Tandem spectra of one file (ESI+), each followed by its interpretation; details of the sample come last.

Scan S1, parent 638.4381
- 55.055 | 0.51 "C4H7+"
- 57.071 | 0.46 "C4H9+"
- 67.055 | 0.30 "C5H7+"
- 69.071 | 0.43 "C5H9+"
- 71.086 | 0.29 "C5H11+"
- 79.055 | 0.15 "C6H7+"
- 81.070 | 0.34 "C6H9+"
- 83.086 | 0.42 "C6H11+"
- 93.070 | 0.13 "C7H9+"
- 95.086 | 0.26 "C7H11+"
- 107.086 | 0.14 "C8H11+"
- 109.102 | 0.15 "C8H13+"
- 149.132 | 0.43 "C11H17+"
- 167.143 | 0.37 "C11H19O+"
- 239.237 | 0.15 "C16H31O+"
- 241.180 | 0.37 "C14H25O3+"
- 313.273 | 0.14
- 497.420 | 1.00 "C30H57O5+"
Result: Tentatively the lipid PE 27:0;O (C32H64NO9P, [M+H]+). Observed at 15.7 min.

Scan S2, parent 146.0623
- 53.039 | 0.08 "C4H5+ loss of C2H7NOS"
- 54.035 | 0.06 "C3H4N+ loss of C3H8OS"
- 55.055 | 1.00 "C4H7+ loss of C2H5NOS"
- 58.996 | 0.07 "C2H3S+ loss of C4H9NO"
- 61.011 | 0.52 "C2H5S+ loss of C4H7NO"
- 62.930 | 0.05
- 65.006 | 0.37 "CH5OS+ loss of C5H7N"
- 70.066 | 0.10 "C4H8N+ loss of C2H4OS"
- 75.027 | 0.12 "C3H7S+ loss of C3H5NO"
- 81.034 | 0.08 "C5H5O+ loss of CH7NS"
- 82.066 | 0.36 "C5H8N+ loss of CH4OS"
- 87.027 | 0.28 "C4H7S+ loss of C2H5NO"
- 98.060 | 0.22 "C5H8NO+ loss of CH4S"
- 101.042 | 0.26 "C5H9S+ loss of CH3NO"
- 118.065 | 0.10
- 129.037 | 0.09 "C6H9OS+ loss of NH3"
- 146.063 | 0.42 "precursor"
Result: Tentatively 5-methylsulfinylpentyl nitrile, C[S+]([O-])CCCCC#N (C6H11NOS, [M+H]+). Observed at 15.7 min.
Structure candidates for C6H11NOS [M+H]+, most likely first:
5-methylsulfinylpentyl nitrile, C[S+]([O-])CCCCC#N (0.66)
something else (0.34)

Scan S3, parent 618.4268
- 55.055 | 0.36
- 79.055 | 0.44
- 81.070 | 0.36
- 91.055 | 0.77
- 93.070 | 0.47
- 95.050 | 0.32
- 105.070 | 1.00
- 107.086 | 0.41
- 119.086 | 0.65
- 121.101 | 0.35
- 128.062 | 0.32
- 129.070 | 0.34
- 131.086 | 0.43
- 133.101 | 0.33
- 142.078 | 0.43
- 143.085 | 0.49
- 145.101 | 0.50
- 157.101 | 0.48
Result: Fragments with one fitting formula: 157.101 C12H13+, 145.101 C11H13+, 143.085 C11H11+, 133.101 C10H13+, 131.086 C10H11+, 129.070 C10H9+, 121.101 C9H13+, 119.086 C9H11+, 107.086 C8H11+, 105.070 C8H9+, 95.050 C6H7O+, 93.070 C7H9+, 91.055 C7H7+, 81.070 C6H9+, 79.055 C6H7+, 55.055 C4H7+. Candidate ion formulas, none certain: C36H61NO5P+ 0.28. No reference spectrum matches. Observed at 15.6 min.

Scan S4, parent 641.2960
- 67.055 | 0.18 "C5H7+"
- 79.055 | 0.19 "C6H7+"
- 81.070 | 0.19 "C6H9+"
- 91.055 | 0.24 "C7H7+"
- 93.070 | 0.19 "C7H9+"
- 105.070 | 0.18 "C8H9+"
- 119.086 | 0.09 "C9H11+"
- 131.086 | 0.12 "C10H11+"
- 257.190 | 0.10 "C16H23N3+•"
- 275.200 | 0.78
- 349.237 | 0.13
- 405.171 | 0.10 "C25H25O5+"
- 419.186 | 0.11
- 421.202 | 0.10
- 433.202 | 0.09 "C27H29O5+"
- 435.218 | 0.09
- 581.276 | 0.33 "C34H37N4O5+ loss of C2H4O2"
- 641.297 | 1.00 "precursor"
Result: Ion C36H41N4O7+, likely [M+H]+ of C36H40N4O7; structure open. Class: Tetrapyrroles and derivatives. This scan alone may not settle the call. Observed at 15.6 min.

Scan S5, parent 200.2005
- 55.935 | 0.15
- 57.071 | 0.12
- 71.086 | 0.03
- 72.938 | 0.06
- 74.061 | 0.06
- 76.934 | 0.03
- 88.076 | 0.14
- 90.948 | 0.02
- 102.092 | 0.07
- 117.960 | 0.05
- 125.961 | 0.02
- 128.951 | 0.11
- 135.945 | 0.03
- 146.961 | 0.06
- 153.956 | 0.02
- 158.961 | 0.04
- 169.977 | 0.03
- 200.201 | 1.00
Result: The ion is C12H26NO+. Observed at 15.6 min.

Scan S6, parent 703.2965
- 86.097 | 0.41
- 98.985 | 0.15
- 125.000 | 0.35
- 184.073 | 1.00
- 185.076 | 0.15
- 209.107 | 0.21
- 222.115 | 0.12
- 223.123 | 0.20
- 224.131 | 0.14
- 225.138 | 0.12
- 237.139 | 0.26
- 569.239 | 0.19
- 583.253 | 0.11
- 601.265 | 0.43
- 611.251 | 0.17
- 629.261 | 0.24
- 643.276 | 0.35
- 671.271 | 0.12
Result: Fragments with one fitting formula: 86.097 C5H12N+. No formula scored well. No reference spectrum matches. Observed at 15.7 min.

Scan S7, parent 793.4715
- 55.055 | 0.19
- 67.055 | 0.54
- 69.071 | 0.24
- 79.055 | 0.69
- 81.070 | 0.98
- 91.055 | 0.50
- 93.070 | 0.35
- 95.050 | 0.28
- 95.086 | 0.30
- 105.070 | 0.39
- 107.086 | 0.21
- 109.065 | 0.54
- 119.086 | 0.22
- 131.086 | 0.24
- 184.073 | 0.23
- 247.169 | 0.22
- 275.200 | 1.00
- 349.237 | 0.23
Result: Fragments with one fitting formula: 131.086 C10H11+, 119.086 C9H11+, 109.065 C7H9O+, 107.086 C8H11+, 105.070 C8H9+, 95.086 C7H11+, 95.050 C6H7O+, 93.070 C7H9+, 91.055 C7H7+, 81.070 C6H9+, 79.055 C6H7+, 69.071 C5H9+, 67.055 C5H7+, 55.055 C4H7+. No formula scored well. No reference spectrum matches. Observed at 15.6 min.

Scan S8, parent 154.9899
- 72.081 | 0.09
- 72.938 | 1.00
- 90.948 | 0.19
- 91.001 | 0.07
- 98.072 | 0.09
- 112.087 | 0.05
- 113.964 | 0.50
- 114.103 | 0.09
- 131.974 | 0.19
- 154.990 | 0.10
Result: Likely iron adduct ion: FeC4H7N2O+. Observed at 15.6 min.

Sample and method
Source: Arabidopsis thaliana
Acquired on: Q Exactive
Time: 3 h after wounding
Material: leaves
Genotype: wild type (Col)
Extract: methanol-water (1:1)
Setting: far-red enriched light
Method: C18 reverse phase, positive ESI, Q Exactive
Treatment: wounding
Study: Athaliana WT mutant 0-6h positive mode
